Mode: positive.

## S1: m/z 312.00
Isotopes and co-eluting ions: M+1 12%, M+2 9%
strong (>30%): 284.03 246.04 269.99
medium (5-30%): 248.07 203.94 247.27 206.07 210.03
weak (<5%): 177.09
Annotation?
Likely inorganic or metal-containing ion. A better scan would help confirm this. Confidence 0.78. Eluted at 0.7 min. Energy setting: 35.

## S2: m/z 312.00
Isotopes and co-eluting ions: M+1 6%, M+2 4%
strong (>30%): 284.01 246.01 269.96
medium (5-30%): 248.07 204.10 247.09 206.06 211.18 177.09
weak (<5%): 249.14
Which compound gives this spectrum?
Likely inorganic or metal-containing ion. A better scan would help confirm this. Confidence 0.78. Eluted at 0.7 min. Energy setting: 35.

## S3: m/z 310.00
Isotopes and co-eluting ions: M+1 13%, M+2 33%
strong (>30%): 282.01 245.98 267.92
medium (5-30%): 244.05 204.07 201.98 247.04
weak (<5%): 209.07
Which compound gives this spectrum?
Likely inorganic or metal-containing ion. A better scan would help confirm this. Confidence 0.78. Eluted at 0.6 min. Energy setting: 35.

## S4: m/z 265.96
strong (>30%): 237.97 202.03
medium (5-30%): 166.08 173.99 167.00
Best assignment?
Likely inorganic or metal-containing ion. A better scan would help confirm this. Confidence 0.78. Eluted at 0.6 min. Energy setting: 35.

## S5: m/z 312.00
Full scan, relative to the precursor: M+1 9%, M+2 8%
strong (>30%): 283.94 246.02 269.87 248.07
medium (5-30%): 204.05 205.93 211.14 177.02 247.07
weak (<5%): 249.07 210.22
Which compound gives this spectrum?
Likely inorganic or metal-containing ion. A better scan would help confirm this. Confidence 0.78. Eluted at 0.6 min. Energy setting: 35.

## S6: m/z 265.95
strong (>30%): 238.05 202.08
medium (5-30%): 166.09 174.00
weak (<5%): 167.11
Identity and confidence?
Likely inorganic or metal-containing ion. A better scan would help confirm this. Confidence 0.78. Eluted at 0.7 min. Energy setting: 35.

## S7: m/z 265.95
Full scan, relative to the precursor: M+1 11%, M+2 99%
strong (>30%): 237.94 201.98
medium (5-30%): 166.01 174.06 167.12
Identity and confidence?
Likely inorganic or metal-containing ion. A better scan would help confirm this. Confidence 0.78. Eluted at 0.6 min. Energy setting: 35.

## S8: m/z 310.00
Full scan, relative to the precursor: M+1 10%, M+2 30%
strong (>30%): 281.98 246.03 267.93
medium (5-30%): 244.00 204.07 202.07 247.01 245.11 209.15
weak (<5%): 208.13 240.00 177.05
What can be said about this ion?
Likely inorganic or metal-containing ion. A better scan would help confirm this. Confidence 0.78. Eluted at 0.7 min. Energy setting: 35.

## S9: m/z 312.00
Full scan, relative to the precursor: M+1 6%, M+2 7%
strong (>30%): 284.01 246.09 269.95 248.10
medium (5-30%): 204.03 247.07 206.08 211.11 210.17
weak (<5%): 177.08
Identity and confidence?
Likely inorganic or metal-containing ion. A better scan would help confirm this. Confidence 0.78. Eluted at 0.6 min. Energy setting: 35.

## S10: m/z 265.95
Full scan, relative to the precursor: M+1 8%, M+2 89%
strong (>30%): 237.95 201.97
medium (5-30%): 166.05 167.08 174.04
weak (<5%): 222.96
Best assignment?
Likely inorganic or metal-containing ion. A better scan would help confirm this. Confidence 0.78. Eluted at 0.7 min. Energy setting: 35.

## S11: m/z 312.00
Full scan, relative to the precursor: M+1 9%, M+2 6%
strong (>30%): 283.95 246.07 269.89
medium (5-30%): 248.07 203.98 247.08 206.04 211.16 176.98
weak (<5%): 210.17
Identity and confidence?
Likely inorganic or metal-containing ion. A better scan would help confirm this. Confidence 0.78. Eluted at 0.7 min. Energy setting: 35.

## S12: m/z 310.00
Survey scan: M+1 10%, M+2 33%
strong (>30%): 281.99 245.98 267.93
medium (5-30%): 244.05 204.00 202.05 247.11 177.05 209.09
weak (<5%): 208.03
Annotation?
Likely inorganic or metal-containing ion. A better scan would help confirm this. Confidence 0.78. Eluted at 0.7 min. Energy setting: 35.

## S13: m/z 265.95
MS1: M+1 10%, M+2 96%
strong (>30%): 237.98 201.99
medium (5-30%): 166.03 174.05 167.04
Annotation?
Likely inorganic or metal-containing ion. A better scan would help confirm this. Confidence 0.78. Eluted at 0.6 min. Energy setting: 35.

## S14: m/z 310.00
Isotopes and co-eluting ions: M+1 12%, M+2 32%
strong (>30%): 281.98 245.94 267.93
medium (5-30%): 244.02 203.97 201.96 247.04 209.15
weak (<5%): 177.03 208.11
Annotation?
Likely inorganic or metal-containing ion. A better scan would help confirm this. Confidence 0.78. Eluted at 0.6 min. Energy setting: 35.

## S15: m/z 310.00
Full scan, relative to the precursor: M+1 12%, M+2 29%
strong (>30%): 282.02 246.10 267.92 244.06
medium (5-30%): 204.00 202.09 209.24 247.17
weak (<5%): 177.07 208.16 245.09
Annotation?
Likely inorganic or metal-containing ion. A better scan would help confirm this. Confidence 0.78. Eluted at 0.7 min. Energy setting: 35.

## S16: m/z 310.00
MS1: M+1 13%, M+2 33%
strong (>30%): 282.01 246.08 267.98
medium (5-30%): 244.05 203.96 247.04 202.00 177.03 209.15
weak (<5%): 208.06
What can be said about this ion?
Likely inorganic or metal-containing ion. A better scan would help confirm this. Confidence 0.78. Eluted at 0.6 min. Energy setting: 35.

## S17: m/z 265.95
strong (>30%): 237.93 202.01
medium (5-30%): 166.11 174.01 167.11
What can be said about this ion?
Likely inorganic or metal-containing ion. A better scan would help confirm this. Confidence 0.78. Eluted at 0.7 min. Energy setting: 35.

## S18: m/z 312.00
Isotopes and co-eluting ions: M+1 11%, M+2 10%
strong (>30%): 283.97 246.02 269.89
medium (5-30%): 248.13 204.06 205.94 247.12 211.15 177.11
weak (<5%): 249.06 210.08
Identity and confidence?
Likely inorganic or metal-containing ion. A better scan would help confirm this. Confidence 0.78. Eluted at 0.7 min. Energy setting: 35.

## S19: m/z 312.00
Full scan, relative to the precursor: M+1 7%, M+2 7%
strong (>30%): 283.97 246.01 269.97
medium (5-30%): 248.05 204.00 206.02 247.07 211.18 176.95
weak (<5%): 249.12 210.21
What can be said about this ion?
Likely inorganic or metal-containing ion. A better scan would help confirm this. Confidence 0.78. Eluted at 0.6 min. Energy setting: 35.

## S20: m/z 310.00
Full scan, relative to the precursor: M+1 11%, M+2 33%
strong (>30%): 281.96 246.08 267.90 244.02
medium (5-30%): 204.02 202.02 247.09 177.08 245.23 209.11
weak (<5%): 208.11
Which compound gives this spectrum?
Likely inorganic or metal-containing ion. A better scan would help confirm this. Confidence 0.78. Eluted at 0.6 min. Energy setting: 35.

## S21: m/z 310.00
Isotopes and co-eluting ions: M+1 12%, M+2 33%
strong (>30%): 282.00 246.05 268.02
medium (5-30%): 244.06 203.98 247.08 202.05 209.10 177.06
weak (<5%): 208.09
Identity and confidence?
Likely inorganic or metal-containing ion. A better scan would help confirm this. Confidence 0.78. Eluted at 0.7 min. Energy setting: 35.

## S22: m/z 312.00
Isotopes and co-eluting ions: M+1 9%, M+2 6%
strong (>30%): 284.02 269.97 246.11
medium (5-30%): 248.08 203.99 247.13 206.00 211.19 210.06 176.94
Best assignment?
Likely inorganic or metal-containing ion. A better scan would help confirm this. Confidence 0.78. Eluted at 0.6 min. Energy setting: 35.

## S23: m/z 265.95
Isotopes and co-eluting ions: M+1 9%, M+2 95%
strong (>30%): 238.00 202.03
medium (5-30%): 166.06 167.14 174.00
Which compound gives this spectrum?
Likely inorganic or metal-containing ion. A better scan would help confirm this. Confidence 0.78. Eluted at 0.7 min. Energy setting: 35.

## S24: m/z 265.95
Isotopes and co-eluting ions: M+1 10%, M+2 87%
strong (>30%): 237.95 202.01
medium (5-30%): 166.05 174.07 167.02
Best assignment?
Likely inorganic or metal-containing ion. A better scan would help confirm this. Confidence 0.78. Eluted at 0.5 min. Energy setting: 35.

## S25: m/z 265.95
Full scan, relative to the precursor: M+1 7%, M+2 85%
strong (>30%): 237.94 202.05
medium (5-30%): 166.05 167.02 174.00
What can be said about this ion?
Likely inorganic or metal-containing ion. A better scan would help confirm this. Confidence 0.78. Eluted at 0.6 min. Energy setting: 35.

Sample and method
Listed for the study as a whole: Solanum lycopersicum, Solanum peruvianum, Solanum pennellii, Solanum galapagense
Instrument: LTQ-FT (Thermo Fisher Scientific)
This injection: organism: Solanum pennellii; cultivar: LA0716; tissue: fruit
Dataset: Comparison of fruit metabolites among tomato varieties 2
